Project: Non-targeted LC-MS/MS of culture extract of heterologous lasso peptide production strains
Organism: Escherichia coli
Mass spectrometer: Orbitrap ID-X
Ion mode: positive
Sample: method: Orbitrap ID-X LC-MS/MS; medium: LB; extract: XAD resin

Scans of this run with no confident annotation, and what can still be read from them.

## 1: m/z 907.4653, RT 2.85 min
strong (>30%): 907.460 [C39H63N12O13+ (precursor)] 436.231 266.125 [C11H16N5O3+] 110.071 [C5H8N3+] 472.240 408.236 323.146 226.119 [C10H16N3O3+]
medium (5-30%): 249.098 [C11H13N4O3+] 155.093 [C6H11N4O+] 305.136 [C13H17N6O3+] 355.161 314.171 288.110 [C13H14N5O3+] 248.114 [C11H14N5O2+] 299.172 315.175 373.199 455.214 790.381 [C34H52N11O11+] 115.086 [C5H11N2O+] 287.125 [C13H15N6O2+]
Call: Ion C39H63N12O13+, likely [M+H]+ of C39H62N12O13; structure open. Class: Polypeptides. (p = 0.79).
Candidates for C39H62N12O13 [M+H]+, with the chance of each: 0.11 CC(C)CC(NC(=O)CNC(=O)C(CCC(N)=O)NC(=O)C(N)Cc1cnc[nH]1)C(=O)N1CCCC1C(=O)NC(CCC(N)=O)C(=O)NC(CCC(=O)O)C(=O)NC(C(=O)O)C(C)C | 0.89 not listed

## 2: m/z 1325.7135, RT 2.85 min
strong (>30%): 652.367 314.172 634.357
medium (5-30%): 217.119 [C9H17N2O4+] 339.203 208.108 [C10H14N3O2+] 244.130 322.177 427.257 635.341 321.193
weak (<5%): 617.331 504.246 276.172
Call: Ion C60H98N14NaO18+, likely [2M+Na]+ of C30H49N7O9; structure open. Class: Polypeptides. This ion alone may not settle the call. (p = 0.84)

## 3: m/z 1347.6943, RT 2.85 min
strong (>30%): 244.129 [C10H18N3O4+] 504.245
medium (5-30%): 674.350 233.129 [C13H17N2O2+] 147.076 [C5H11N2O3+] 261.124 [C14H17N2O3+]
Call: Best ion formula, uncertain: C64H95N14O18+. (p = 0.88).
Candidates for C32H47N7O9 [2M+H]+, with the chance of each: 0.30 CC(N)C(=O)NC(C(=O)N1CCCC1C(=O)NC(Cc1ccc(O)cc1)C(=O)N1CCCC1C(=O)NC(CCC(N)=O)C(=O)O)C(C)C | 0.06 CCC(C)C(NC(=O)CN)C(=O)N1CCCC1C(=O)NC(Cc1ccc(O)cc1)C(=O)N1CCCC1C(=O)NC(CCC(N)=O)C(=O)O (in silico) | 0.64 not listed

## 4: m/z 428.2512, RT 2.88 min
strong (>30%): 197.129 [C10H17N2O2+] 70.065 [C4H8N+] 169.134 [C9H17N2O+] 155.118 [C8H15N2O+]
medium (5-30%): 216.143 215.140 [C10H19N2O3+] 133.061 [C4H9N2O3+] 72.081 [C4H10N+] 98.097 [C6H12N+] 71.069 86.096 [C5H12N+] 183.113 [C9H15N2O2+] 296.198 [C15H26N3O3+] 232.130 [C9H18N3O4+] 141.139 [C8H17N2+] 112.112 [C7H14N+]
Call: Ion C19H34N5O6+, likely [M+H]+ of C19H33N5O6; structure open. (p = 0.78)

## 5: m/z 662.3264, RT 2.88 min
strong (>30%): 110.071 [C5H8N3+] 662.327 [C29H44N9O9+ (precursor)] 209.093 [C10H13N2O3+] 364.162 634.331 [C28H44N9O8+ (CO lost)] 336.167 266.125 [C11H16N5O3+] 249.099 [C11H13N4O3+] 162.103 [C9H12N3+]
medium (5-30%): 346.152 267.110 549.242 [C23H33N8O8+] 244.130 138.128 [C9H16N+] 190.098 [C10H12N3O+] 222.088 [C10H12N3O3+] 86.096 [C5H12N+] 176.082 [C9H10N3O+] 155.093 [C6H11N4O+] 323.147 [C13H19N6O4+] 492.220 [C21H30N7O7+] 436.231
Call: Ion C29H44N9O9+, likely [M+H]+ of C29H43N9O9; structure open. (p = 0.82)

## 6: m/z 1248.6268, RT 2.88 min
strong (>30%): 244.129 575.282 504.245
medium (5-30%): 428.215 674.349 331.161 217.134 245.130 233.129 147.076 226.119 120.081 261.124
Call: By mass alone: 147.076 C5H11N2O3+, 120.081 C8H10N+.

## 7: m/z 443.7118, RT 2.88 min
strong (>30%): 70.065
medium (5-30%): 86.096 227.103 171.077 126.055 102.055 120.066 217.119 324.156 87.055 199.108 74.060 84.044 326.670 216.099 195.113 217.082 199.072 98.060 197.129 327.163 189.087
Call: By mass alone: 171.077 C7H11N2O3+, 126.055 C6H8NO2+, 120.066 C4H10NO3+, 102.055 C4H8NO2+, 98.060 C5H8NO+, 87.055 C3H7N2O+, 86.096 C5H12N+, 84.044 C4H6NO+, 74.060 C3H8NO+, 70.065 C4H8N+.

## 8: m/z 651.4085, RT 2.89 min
strong (>30%): 183.150 [C10H19N2O+] 211.145 [C11H19N2O2+] 326.208 [C16H28N3O4+] 314.172 [C14H24N3O5+] 116.071 [C5H10NO2+]
medium (5-30%): 217.119 229.155 [C11H21N2O3+] 208.109 [C10H14N3O2+] 86.097 [C5H12N+] 339.204 [C16H27N4O4+]
weak (<5%): 322.177 [C16H24N3O4+]
Call: Best ion formula, uncertain: C32H55N6O8+. This ion alone may not settle the call. (p = 0.63)

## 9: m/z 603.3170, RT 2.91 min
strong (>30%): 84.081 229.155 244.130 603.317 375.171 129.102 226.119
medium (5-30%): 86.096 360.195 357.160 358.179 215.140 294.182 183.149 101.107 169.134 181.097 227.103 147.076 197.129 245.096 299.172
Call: By mass alone: 169.134 C9H17N2O+, 147.076 C5H11N2O3+, 129.102 C6H13N2O+, 101.107 C5H13N2+, 86.096 C5H12N+, 84.081 C5H10N+.

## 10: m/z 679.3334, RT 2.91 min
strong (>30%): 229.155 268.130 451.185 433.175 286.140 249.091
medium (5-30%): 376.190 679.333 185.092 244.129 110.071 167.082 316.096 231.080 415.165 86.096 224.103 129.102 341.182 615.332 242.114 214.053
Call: By mass alone: 167.082 C8H11N2O2+, 129.102 C6H13N2O+, 110.071 C5H8N3+, 86.096 C5H12N+.

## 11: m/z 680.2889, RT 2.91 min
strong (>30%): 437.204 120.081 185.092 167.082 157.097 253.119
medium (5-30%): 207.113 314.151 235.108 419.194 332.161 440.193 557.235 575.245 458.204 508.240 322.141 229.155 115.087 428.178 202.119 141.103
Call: By mass alone: 167.082 C8H11N2O2+, 157.097 C7H13N2O2+, 141.103 C7H13N2O+, 120.081 C8H10N+, 115.087 C5H11N2O+. Candidate ion formulas, none certain: C28H46N3O16+ 0.14.

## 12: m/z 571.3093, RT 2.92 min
strong (>30%): 230.114 [C9H16N3O4+] 215.139 [C10H19N2O3+]
medium (5-30%): 211.144 [C11H19N2O2+] 183.149 [C10H19N2O+] 213.087 [C9H13N2O4+] 243.134 [C11H19N2O4+] 129.102 [C6H13N2O+] 86.096 [C5H12N+] 169.134 [C9H17N2O+] 197.129 [C10H17N2O2+] 244.130 [C10H18N3O4+] 310.213 [C16H28N3O3+] 185.092 [C8H13N2O3+] 343.198 329.182 225.124 [C11H17N2O3+] 84.081 [C5H10N+] 571.311 [C25H43N6O9+ (precursor)] 425.239 [C20H33N4O6+]
weak (<5%): 262.103 [C9H16N3O6+]
Call: [M+H]+ of C25H42N6O9; a weak lead is CCC(C)C(NC(=O)C(N)CCC(=O)O)C(=O)NC(C(=O)N1CCCC1C(=O)NC(CC(N)=O)C(=O)O)C(C)C or something close to it. (p = 0.52).
Candidates for C25H42N6O9 [M+H]+, with the chance of each: 0.28 CCC(C)C(NC(=O)C(N)CCC(=O)O)C(=O)NC(C(=O)N1CCCC1C(=O)NC(CC(N)=O)C(=O)O)C(C)C | 0.72 not listed

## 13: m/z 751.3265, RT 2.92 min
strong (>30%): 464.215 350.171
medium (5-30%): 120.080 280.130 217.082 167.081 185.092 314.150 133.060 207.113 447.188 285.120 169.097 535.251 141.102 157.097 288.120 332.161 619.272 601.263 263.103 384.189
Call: By mass alone: 120.080 C8H10N+. Candidate ion formulas, none certain: C31H51N4O17+ 0.41.

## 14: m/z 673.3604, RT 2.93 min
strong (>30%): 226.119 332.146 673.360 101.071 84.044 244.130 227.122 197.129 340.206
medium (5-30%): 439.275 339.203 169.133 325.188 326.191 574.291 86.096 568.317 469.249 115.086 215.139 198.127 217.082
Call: Best ion formula, uncertain: C29H50N7O11+. What was isolated is the M+1 isotope of that ion. (p = 0.66)

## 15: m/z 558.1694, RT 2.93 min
strong (>30%): 120.081 [C8H10N+] 203.103 [C8H15N2O4+] 221.129 [C12H17N2O2+] 269.097 240.099 [C10H14N3O4+] 256.167 258.110 204.106
medium (5-30%): 122.027 [C3H8NO2S+] 257.170 [C13H25N2OS+] 72.081 [C4H10N+] 290.082 411.105 [C18H23N2O5S2+] 393.092 171.150 [C9H19N2O+] 328.244 129.102 [C6H13N2O+] 199.145 [C10H19N2O2+] 222.088 [C10H12N3O3+] 272.071 146.097 [C10H12N+] 86.096 [C5H12N+]
Call: Ion C22H32N5O8S2+, likely [M+H]+ of C22H31N5O8S2; structure open. (p = 0.72).
Candidates for C22H31N5O8S2 [M+H]+, with the chance of each: 0.10 CC(O)C1NC(=O)C(CO)NC(=O)C(N)CSSCC(C(=O)O)NC(=O)C(Cc2ccccc2)NC1=O (in silico) | 0.90 not listed

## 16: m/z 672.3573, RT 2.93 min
strong (>30%): 226.119 [C10H16N3O3+] 672.357 [C29H50N7O11+ (precursor)] 101.071 [C4H9N2O+] 84.044 [C4H6NO+] 339.204 [C16H27N4O4+] 325.188 [C15H25N4O4+] 197.129 [C10H17N2O2+]
medium (5-30%): 438.273 [C21H36N5O5+] 169.134 [C9H17N2O+] 573.289 [C24H41N6O10+ (C5H9NO lost)] 468.246 567.314 [C26H43N6O8+] 115.087 [C5H11N2O+] 307.178 [C15H23N4O3+] 198.124 [C9H16N3O2+] 214.156 [C10H20N3O2+] 410.278 217.083 86.096 [C5H12N+] 242.151 [C11H20N3O3+] 230.114 102.055 [C4H8NO2+]
Call: Best ion formula, uncertain: C29H50N7O11+. (p = 0.56)

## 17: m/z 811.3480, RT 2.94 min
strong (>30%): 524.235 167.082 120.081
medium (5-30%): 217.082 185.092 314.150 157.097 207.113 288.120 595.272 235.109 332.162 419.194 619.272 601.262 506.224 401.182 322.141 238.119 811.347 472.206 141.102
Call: By mass alone: 167.082 C8H11N2O2+, 157.097 C7H13N2O2+, 141.102 C7H13N2O+, 120.081 C8H10N+.

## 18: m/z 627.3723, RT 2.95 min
strong (>30%): 217.119 411.262 [C20H35N4O5+] 312.193 [C15H26N3O4+] 627.371 [C29H51N6O9+ (precursor)] 318.167 [C13H24N3O6+] 183.150 [C10H19N2O+] 169.134 [C9H17N2O+] 197.129 [C10H17N2O2+] 294.182 [C15H24N3O3+]
medium (5-30%): 86.096 [C5H12N+] 211.145 [C11H19N2O2+] 393.251 [C20H33N4O4+] 292.203 [C16H26N3O2+] 310.213 [C16H28N3O3+] 383.267 [C19H35N4O4+] 199.108 [C9H15N2O3+] 171.113 [C8H15N2O2+] 528.303 [C24H42N5O8+ (C5H9NO lost)] 215.140 [C10H19N2O3+] 367.234 300.156 [C13H22N3O5+] 268.166 [C13H22N3O3+]
Call: [M+H]+ of C29H50N6O9; a weak lead is CCC(C)C(NC(=O)C1CCCN1C(=O)C(N)C(C)C)C(=O)NC(C(=O)N1CCCC1C(=O)NC(C(=O)O)C(C)O)C(C)O or something close to it. Class: Polypeptides. (p = 0.52).
Candidates for C29H50N6O9 [M+H]+, with the chance of each: 0.26 CCC(C)C(NC(=O)C1CCCN1C(=O)C(N)C(C)C)C(=O)NC(C(=O)N1CCCC1C(=O)NC(C(=O)O)C(C)O)C(C)O | 0.06 CC(C)CC(NC(=O)C1CCCN1C(=O)C(N)C(C)C)C(=O)NC(C(=O)N1CCCC1C(=O)NC(C(=O)O)C(C)O)C(C)O (in silico) | 0.68 not listed

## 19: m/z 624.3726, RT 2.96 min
strong (>30%): 352.206 351.203 183.149 [C10H19N2O+] 129.102 [C6H13N2O+] 266.115 [C13H12N7+]
medium (5-30%): 380.201 413.240 [C19H33N4O6+] 84.080 [C5H10N+] 184.152 246.181 [C11H24N3O3+] 110.071 [C5H8N3+] 147.113 [C6H15N2O2+] 267.117 [C21H15+] 379.198 [C18H27N4O5+] 86.096 [C5H12N+] 247.184 130.086 [C6H12NO2+] 235.119 [C11H15N4O2+] 84.044 [C4H6NO+] 341.218 316.188 479.268
Call: Ion C29H50N7O8+, likely [M+H]+ of C29H49N7O8; structure open. This scan alone may not settle the call. (p = 0.80)

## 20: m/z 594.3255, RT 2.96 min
strong (>30%): 337.224 183.149 [C10H19N2O+] 155.082 [C7H11N2O2+] 230.114 [C9H16N3O4+] 365.219
medium (5-30%): 594.323 [C27H44N7O8+ (precursor)] 252.135 [C12H18N3O3+] 240.171 [C12H22N3O2+] 127.087 [C6H11N2O+]
weak (<5%): 213.087 [C9H13N2O4+] 434.276 86.096 [C5H12N+] 183.077 [C8H11N2O3+] 211.144 [C11H19N2O2+]
Call: [M+H]+ of C27H43N7O8; a weak lead is CCC(C)C(NC(=O)C1CCCN1C(=O)CNC(=O)C1CCCN1)C(=O)N1CCCC1C(=O)NC(CC(N)=O)C(=O)O or something close to it. (p = 0.52).
Candidates for C27H43N7O8 [M+H]+, with the chance of each: 0.40 CCC(C)C(NC(=O)C1CCCN1C(=O)CNC(=O)C1CCCN1)C(=O)N1CCCC1C(=O)NC(CC(N)=O)C(=O)O | 0.04 CC(C)CC(NC(=O)C1CCCN1C(=O)CNC(=O)C1CCCN1)C(=O)N1CCCC1C(=O)NC(CC(N)=O)C(=O)O (in silico) | 0.56 not listed

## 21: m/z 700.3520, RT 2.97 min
strong (>30%): 229.161 455.201 384.162 101.073 159.080 [C11H11O+] 473.212 198.092 [C13H12NO+] 84.046 327.139
medium (5-30%): 187.076 [C12H11O2+] 315.139 269.132 [C21H17+] 211.150 230.120 200.108 [C13H14NO+] 341.154 [C24H21O2+] 183.154 86.098 402.173 274.111 256.099 297.128 [C22H17O+]
Call: Best ion formula, uncertain: C30H50N7O12+. This scan alone may not settle the call. (p = 0.72).
Candidates for C30H49N7O12 [M+H]+, with the chance of each: 0.24 CCC(C)C(NC(=O)C(CCC(=O)O)NC(=O)C(N)CCC(=O)O)C(=O)NC(C(=O)N1CCCC1C(=O)NC(CC(N)=O)C(=O)O)C(C)C | 0.03 CC(NC(=O)CN)C(=O)NC(CCC(=O)O)C(=O)NC(CCC(=O)O)C(=O)N1CCCC1C(=O)NC(C(=O)NC(C(=O)O)C(C)C)C(C)C | 0.73 not listed

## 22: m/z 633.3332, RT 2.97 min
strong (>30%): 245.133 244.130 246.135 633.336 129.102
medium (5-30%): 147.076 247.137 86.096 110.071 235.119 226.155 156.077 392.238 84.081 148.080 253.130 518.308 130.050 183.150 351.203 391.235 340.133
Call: By mass alone: 156.077 C6H10N3O2+, 147.076 C5H11N2O3+, 130.050 C5H8NO3+, 129.102 C6H13N2O+, 110.071 C5H8N3+, 86.096 C5H12N+, 84.081 C5H10N+.
